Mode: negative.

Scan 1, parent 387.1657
59.0138[1000] [C2H3O2-]
113.0608[258] [C6H9O2-]
133.8431[190]
141.0166[555]
178.1638[263]
What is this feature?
Ion formula probably C18H27O9-. The spectrum may be mixed. Retention time: 1.6 min. CE 30.

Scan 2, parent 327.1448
59.0139[1000] [C2H3O2-]
106.1157[405]
197.0459[390] [C9H9O5-]
269.1769[382]
What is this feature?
Ion formula probably C16H23O7-. A better scan would help confirm this. The spectrum may be mixed. Retention time: 1.6 min. CE 30.

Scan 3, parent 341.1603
59.0140[1000] [C2H3O2-]
87.0088[631] [C3H3O3-]
193.8570[615]
What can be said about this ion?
Ion formula probably C17H25O7-. The spectrum may be mixed. Retention time: 1.6 min. CE 30.

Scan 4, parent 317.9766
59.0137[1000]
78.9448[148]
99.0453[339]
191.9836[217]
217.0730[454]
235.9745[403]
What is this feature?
Likely salt cluster ion: C6H11NO8PNaK-. A better scan would help confirm this. The spectrum may be mixed. Retention time: 1.6 min. CE 30.

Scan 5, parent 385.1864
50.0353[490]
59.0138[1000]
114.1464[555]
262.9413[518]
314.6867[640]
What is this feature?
Ion formula probably C19H29O8-. A better scan would help confirm this. Much of the strong signal is not assigned to this ion. The spectrum may be mixed. Retention time: 1.6 min. CE 30.

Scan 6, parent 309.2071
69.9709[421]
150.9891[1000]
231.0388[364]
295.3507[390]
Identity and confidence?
Ion formula probably C18H29O4-. A better scan would help confirm this. Much of the strong signal is not assigned to this ion. The spectrum may be mixed. Retention time: 1.6 min. CE 30.

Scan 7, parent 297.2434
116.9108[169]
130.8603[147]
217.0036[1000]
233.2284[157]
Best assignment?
Ion formula probably C18H33O3-. Much of the strong signal is not assigned to this ion. The spectrum may be mixed. Retention time: 1.6 min. CE 30.

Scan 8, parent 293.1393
59.0138[240] [C2H3O2-]
61.9884[20]
96.9599[77]
129.0553[26] [C6H9O3-]
163.0035[39]
191.0715[52] [C11H11O3-]
193.0879[20] [C11H13O3-]
193.1595[87] [C13H21O-]
221.1557[20]
233.1032[175]
236.1062[21]
237.0772[29] [C12H13O5-]
249.1841[73]
293.1401[1000] [precursor]
Best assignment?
Likely formula C16H22O5 ([M-H]-, ion C16H21O5-). The spectrum may be mixed. Retention time: 1.6 min. CE 30.

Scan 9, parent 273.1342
59.0139[689] [C2H3O2-]
62.0774[223]
87.0086[386] [C3H3O3-]
177.0475[188]
213.0773[662] [C10H13O5-]
273.1354[1000] [precursor]
Annotation?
Ion formula probably C13H21O6-. The spectrum may be mixed. Retention time: 1.6 min. CE 30.

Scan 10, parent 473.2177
59.0138[1000] [C2H3O2-]
59.9353[68]
87.0090[99] [C3H3O3-]
97.8554[76]
Identity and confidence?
Ion formula probably C26H33O8-. The spectrum may be mixed. Retention time: 1.6 min. CE 30.

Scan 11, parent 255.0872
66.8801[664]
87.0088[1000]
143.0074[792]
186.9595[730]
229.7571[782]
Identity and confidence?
Ion formula probably C12H15O6-. A better scan would help confirm this. The spectrum may be mixed. Retention time: 1.6 min. CE 30.

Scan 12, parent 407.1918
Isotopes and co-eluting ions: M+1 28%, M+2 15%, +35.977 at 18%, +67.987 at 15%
57.0349[613] [C3H5O-]
59.0136[688] [C2H3O2-]
61.9884[1000]
194.1311[554] [C12H18O2-•]
325.9994[579]
Which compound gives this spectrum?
Ion formula probably C18H31O10-. A better scan would help confirm this. Retention time: 1.6 min. CE 30.

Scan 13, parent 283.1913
83.0506[466] [C5H7O-]
99.0455[457] [C5H7O2-]
201.0261[555]
221.1916[431] [C15H25O-]
239.1999[382]
283.1912[1000] [precursor]
What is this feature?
Composition C16H27O4-; not identified further. A better scan would help confirm this. The spectrum may be mixed. Retention time: 1.6 min. CE 30.

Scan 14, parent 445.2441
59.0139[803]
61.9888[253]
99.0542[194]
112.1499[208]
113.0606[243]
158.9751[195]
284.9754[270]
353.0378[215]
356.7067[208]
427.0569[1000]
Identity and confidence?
Composition C22H37O9-; not identified further. Another ion of the same compound would help confirm this. Much of the strong signal is not assigned to this ion. The spectrum may be mixed. Retention time: 1.6 min. CE 30.

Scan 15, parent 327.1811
59.0140[1000] [C2H3O2-]
142.0685[311]
310.9325[325]
What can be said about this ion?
Ion formula probably C17H27O6-. The spectrum may be mixed. Retention time: 1.6 min. CE 30.

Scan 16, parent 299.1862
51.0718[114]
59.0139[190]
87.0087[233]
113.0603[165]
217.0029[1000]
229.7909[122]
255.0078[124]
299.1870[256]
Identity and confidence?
Ion formula probably C16H27O5-. A better scan would help confirm this. The spectrum may be mixed. Retention time: 1.6 min. CE 30.

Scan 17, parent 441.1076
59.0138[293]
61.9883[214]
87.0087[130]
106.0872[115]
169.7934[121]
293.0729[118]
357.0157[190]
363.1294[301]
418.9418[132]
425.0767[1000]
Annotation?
No confident formula. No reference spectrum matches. The spectrum may be mixed. Retention time: 1.6 min. CE 30.

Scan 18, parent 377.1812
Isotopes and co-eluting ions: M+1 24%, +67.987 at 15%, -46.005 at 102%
59.0140[900] [C2H3O2-]
76.9095[473]
113.0608[753] [C6H9O2-]
217.0715[1000] [C9H13O6-]
Annotation?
Ion formula probably C17H29O9-. Retention time: 1.6 min. CE 30.

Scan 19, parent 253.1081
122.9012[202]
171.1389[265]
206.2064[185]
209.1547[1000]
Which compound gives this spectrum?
Ion formula probably C13H17O5-. Another ion of the same compound would help confirm this. The spectrum may be mixed. Retention time: 1.6 min. CE 30.

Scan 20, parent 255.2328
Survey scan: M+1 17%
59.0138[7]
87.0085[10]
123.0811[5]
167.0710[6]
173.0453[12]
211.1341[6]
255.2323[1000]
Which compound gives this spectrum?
Likely formula C16H32O2 ([M-H]-, ion C16H31O2-). Retention time: 1.6 min. CE 30.

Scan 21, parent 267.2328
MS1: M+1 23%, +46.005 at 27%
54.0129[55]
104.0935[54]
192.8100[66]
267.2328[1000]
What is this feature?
Composition C17H31O2-; not identified further. A better scan would help confirm this. Retention time: 1.6 min. CE 30.

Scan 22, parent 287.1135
59.0138[1000] [C2H3O2-]
87.0089[215] [C3H3O3-]
96.8808[147]
113.0610[156] [C6H9O2-]
120.1245[170]
143.1812[168]
203.9713[143]
269.2144[182]
287.1146[358] [precursor]
What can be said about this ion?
Composition C13H19O7-; not identified further. A better scan would help confirm this. The spectrum may be mixed. Retention time: 1.6 min. CE 30.

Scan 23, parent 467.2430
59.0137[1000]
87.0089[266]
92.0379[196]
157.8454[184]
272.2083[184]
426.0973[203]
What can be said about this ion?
No confident formula. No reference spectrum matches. The spectrum may be mixed. Retention time: 1.6 min. CE 30.

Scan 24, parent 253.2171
69.9100[130]
87.0089[143]
171.1387[289] [C10H19O2-]
209.1554[568] [C13H21O2-]
253.2166[1000] [precursor]
What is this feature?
Likely formula C16H30O2 ([M-H]-, ion C16H29O2-). The spectrum may be mixed. Retention time: 1.6 min. CE 30.

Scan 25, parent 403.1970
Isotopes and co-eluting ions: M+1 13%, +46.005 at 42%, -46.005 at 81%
57.0345[332] [C3H5O-]
59.0139[1000] [C2H3O2-]
61.9884[270]
226.8713[210]
380.4221[228]
Which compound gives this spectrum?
Ion formula probably C19H31O9-. Retention time: 1.6 min. CE 30.

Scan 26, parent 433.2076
59.0140[1000] [C2H3O2-]
61.9882[302]
87.0092[261] [C3H3O3-]
155.9628[233]
257.1034[216] [C12H17O6-]
284.9768[409]
Annotation?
Ion formula probably C20H33O10-. A better scan would help confirm this. The spectrum may be mixed. Retention time: 1.6 min. CE 30.

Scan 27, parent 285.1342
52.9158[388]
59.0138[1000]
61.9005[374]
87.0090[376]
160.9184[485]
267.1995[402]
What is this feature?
Composition C14H21O6-; not identified further. A better scan would help confirm this. The spectrum may be mixed. Retention time: 1.6 min. CE 30.

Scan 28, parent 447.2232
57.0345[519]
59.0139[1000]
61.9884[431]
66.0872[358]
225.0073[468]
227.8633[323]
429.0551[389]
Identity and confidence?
Ion formula probably C21H35O10-. A better scan would help confirm this. Much of the strong signal is not assigned to this ion. The spectrum may be mixed. Retention time: 1.6 min. CE 30.

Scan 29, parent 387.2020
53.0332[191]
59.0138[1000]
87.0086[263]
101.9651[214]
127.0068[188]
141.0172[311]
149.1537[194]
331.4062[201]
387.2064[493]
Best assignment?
Ion formula probably C19H31O8-. A better scan would help confirm this. The spectrum may be mixed. Retention time: 1.6 min. CE 30.

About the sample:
Organism: Caenorhabditis elegans
Instrument: Thermo Orbitrap ID-X Tribrid
Method: negative mode lipidomics, C18
Material: whole worms (day 1 adults)
Medium: NGM plates with OP50, 51 mM NaCl
Genotype: osm-8(dr170) mutant
Time: day 1 adult
This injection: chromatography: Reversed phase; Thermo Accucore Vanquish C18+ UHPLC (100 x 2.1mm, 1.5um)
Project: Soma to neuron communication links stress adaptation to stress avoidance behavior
